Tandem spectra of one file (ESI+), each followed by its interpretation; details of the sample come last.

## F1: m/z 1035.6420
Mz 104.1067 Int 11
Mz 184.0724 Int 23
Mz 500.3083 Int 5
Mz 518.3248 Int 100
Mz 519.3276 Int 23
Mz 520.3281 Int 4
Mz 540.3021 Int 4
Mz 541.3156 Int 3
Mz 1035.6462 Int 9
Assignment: Fragments: 184.0724 C5H15NO4P+, 104.1067 C5H14NO+. Best ion formula, uncertain: C52H97N2O14P2+. (p = 0.76). RT = 6.5 min

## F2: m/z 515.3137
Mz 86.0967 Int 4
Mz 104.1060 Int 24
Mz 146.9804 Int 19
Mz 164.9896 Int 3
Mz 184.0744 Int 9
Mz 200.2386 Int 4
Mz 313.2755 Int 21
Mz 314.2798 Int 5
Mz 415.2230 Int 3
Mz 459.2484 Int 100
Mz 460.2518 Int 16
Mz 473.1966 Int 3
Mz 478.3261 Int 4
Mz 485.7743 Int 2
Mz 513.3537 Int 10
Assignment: Precursor loses C4H8 to 459.2484. Low-mass fragments fit 104.1060 C5H14NO+. Possible markers: 104.1060 (choline). No confident formula. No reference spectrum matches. RT = 7.0 min

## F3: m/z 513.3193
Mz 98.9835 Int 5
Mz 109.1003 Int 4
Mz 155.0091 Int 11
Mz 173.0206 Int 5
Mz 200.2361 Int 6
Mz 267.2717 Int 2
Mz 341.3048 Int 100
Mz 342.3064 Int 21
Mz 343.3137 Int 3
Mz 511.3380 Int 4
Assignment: Assigned ions: 341.3048 C21H41O3+, 155.0091 C3H8O5P+, 98.9835 H4O4P+. Probably LPG 18:0, C24H49O9P, as [M+H]+. (p = 0.74). RT = 7.8 min

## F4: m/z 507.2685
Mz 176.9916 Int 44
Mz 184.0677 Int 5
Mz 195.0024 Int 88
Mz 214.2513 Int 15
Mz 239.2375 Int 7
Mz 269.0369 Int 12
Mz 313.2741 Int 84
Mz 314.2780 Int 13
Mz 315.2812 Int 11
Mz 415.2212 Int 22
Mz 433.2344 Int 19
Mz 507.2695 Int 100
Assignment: Probably LPG 16:0, C22H45O9P, as [M+Na]+. (p = 0.90). RT = 7.1 min

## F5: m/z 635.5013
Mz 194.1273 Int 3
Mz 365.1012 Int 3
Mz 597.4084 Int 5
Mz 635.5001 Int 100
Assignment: Best ion formula, uncertain: C37H70NaO6+. What was isolated is the M+2 isotope of that ion. RT = 9.5 min

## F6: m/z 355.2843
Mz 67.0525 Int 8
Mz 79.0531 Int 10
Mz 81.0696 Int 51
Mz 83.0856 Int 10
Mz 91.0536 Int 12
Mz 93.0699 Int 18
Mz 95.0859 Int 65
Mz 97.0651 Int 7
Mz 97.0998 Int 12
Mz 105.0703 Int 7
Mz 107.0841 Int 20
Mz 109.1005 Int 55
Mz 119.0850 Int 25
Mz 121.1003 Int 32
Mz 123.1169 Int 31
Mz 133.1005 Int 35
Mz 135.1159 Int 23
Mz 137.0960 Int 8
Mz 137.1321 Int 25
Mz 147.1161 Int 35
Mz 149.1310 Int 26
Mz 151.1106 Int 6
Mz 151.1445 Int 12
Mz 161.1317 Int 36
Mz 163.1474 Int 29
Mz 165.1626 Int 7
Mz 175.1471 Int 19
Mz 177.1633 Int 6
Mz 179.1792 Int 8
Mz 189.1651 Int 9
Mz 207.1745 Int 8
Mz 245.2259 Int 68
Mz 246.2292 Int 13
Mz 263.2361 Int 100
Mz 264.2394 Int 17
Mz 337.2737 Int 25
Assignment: Precursor loses H2O to 337.2737. Fragment formulas: 263.2361 C18H31O+, 245.2259 C18H29+, 95.0859 C7H11+. Ion C21H39O4+, likely [M+H]+ of C21H38O4; structure open. (p = 0.95). RT = 7.2 min

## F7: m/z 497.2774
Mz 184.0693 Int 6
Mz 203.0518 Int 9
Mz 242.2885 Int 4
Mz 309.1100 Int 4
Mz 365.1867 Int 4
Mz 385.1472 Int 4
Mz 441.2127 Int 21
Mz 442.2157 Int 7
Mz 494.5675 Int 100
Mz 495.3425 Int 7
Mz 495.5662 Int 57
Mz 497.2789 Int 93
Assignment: Precursor loses C4H8 to 441.2127. Composition C28H43NaO4P+; not identified further. Another ion of the same compound would help confirm this. Some main peaks are unassigned, so the spectrum may be mixed. RT = 8.2 min

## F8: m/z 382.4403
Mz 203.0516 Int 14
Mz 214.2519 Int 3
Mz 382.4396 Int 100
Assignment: Best ion formula, uncertain: C26H56N+. RT = 9.5 min

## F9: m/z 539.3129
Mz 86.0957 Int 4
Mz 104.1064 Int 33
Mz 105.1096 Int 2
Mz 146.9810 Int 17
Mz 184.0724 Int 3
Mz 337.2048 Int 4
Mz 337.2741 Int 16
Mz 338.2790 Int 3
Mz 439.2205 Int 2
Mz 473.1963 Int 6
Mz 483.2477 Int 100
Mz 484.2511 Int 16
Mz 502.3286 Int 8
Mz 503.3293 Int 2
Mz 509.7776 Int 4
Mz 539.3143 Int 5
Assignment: Precursor loses C4H8 to 483.2477. Low-mass fragments fit 104.1064 C5H14NO+. Possible markers: 104.1064 (choline). No confident formula. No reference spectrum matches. RT = 6.8 min

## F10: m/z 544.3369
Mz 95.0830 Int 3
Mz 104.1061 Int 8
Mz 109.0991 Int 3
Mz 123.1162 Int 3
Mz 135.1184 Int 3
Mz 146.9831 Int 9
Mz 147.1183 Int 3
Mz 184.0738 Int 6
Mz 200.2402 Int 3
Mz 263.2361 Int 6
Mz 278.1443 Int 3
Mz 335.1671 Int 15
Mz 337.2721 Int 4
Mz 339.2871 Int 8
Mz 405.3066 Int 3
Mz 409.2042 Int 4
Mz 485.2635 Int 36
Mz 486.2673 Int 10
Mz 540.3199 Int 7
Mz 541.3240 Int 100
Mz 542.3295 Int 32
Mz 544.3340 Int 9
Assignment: Precursor loses C3H9N to 485.2635. Assigned ions: 485.2635 C23H43NaO7P+, 184.0738 C12H10NO+, 146.9831 C4H4O4P+, 104.1061 C5H14NO+. Composition C26H52NNaO7P+; not identified further. Some main peaks are unassigned, so the spectrum may be mixed. RT = 7.2 min

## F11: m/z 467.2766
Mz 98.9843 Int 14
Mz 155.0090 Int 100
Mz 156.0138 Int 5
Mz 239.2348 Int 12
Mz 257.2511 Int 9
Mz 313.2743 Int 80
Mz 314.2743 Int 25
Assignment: Tentatively the lipid LPG 16:0 (C22H45O9P, [M+H-H2O]+). Another ion of the same compound would help confirm this. (p = 0.51). RT = 7.1 min

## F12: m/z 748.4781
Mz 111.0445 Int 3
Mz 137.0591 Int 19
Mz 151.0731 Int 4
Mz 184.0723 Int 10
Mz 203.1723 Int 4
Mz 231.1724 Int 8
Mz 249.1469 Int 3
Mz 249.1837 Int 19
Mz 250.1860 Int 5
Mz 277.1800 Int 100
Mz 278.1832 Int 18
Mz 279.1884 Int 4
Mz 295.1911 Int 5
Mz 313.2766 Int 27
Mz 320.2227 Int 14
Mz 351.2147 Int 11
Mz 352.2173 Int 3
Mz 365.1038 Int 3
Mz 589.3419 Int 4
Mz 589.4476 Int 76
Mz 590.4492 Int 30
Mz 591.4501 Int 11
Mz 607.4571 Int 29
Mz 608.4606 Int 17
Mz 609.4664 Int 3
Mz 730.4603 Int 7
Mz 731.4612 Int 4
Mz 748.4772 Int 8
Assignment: Precursor loses C2H8NO4P to 607.4571. Main product ions: 607.4571 C36H63O7+, 277.1800 C17H25O3+, 249.1837 C16H25O2+, 137.0591 C8H9O2+. Best ion formula, uncertain: C38H71NO11P+. (p = 0.59). RT = 8.4 min

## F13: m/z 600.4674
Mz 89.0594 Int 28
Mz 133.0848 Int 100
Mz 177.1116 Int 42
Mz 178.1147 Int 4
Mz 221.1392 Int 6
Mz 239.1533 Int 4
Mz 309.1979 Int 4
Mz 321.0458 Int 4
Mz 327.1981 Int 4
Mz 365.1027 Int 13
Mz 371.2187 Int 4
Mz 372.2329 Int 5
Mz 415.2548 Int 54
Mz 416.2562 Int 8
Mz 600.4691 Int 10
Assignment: Main product ions: 177.1116 C8H17O4+, 133.0848 C6H13O3+, 89.0594 C4H9O2+. Likely Polidocanol, CCCCCCCCCCCCOCCOCCOCCOCCOCCOCCOCCOCCOCCO or a close isomer (C30H62O10, [M+NH4]+). Likely class: Organooxygen compounds. (p = 0.72). RT = 7.7 min.
Ranked candidates for C30H62O10 [M+NH4]+: Polidocanol, CCCCCCCCCCCCOCCOCCOCCOCCOCCOCCOCCOCCOCCO 72% | other 28%

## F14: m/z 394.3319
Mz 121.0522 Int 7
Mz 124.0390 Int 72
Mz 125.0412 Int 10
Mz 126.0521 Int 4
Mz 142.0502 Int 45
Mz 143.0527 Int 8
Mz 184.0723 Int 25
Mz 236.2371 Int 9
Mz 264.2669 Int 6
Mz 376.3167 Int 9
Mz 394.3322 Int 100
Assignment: Low-mass fragments fit 142.0502 C6H8NO3+, 124.0390 C6H6NO2+. No confident formula. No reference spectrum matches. RT = 9.2 min

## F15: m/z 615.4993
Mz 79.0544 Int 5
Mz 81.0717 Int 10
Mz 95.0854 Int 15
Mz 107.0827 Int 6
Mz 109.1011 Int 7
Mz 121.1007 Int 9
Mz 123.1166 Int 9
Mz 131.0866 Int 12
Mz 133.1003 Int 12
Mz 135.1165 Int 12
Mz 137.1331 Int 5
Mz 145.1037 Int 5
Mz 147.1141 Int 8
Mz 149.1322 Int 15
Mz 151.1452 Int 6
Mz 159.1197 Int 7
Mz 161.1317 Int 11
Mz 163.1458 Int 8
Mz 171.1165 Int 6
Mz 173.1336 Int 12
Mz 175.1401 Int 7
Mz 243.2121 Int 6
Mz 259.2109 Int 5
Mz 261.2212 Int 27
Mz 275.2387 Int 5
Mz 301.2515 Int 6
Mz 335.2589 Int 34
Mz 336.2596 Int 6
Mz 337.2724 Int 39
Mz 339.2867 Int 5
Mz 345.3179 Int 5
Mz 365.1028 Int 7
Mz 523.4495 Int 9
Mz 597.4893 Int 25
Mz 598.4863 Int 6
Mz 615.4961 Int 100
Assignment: Precursor loses H2O to 597.4893. Assigned ions: 337.2724 C21H37O3+, 261.2212 C18H29O+. Best ion formula, uncertain: C39H67O5+. RT = 9.9 min

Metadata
Source given for the study: food metagenome
Mass spectrometer: maXis
Preparation in this study: Standard ethanol extraction of liquid foods; C18 reversed-phase UHPLC on a Bruker maXis Impact, positive polarity data-dependent MS/MS.
Extract: ethanol
Method: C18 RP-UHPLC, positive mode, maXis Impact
Title: GFOP - Food - Plate8 normalLQ
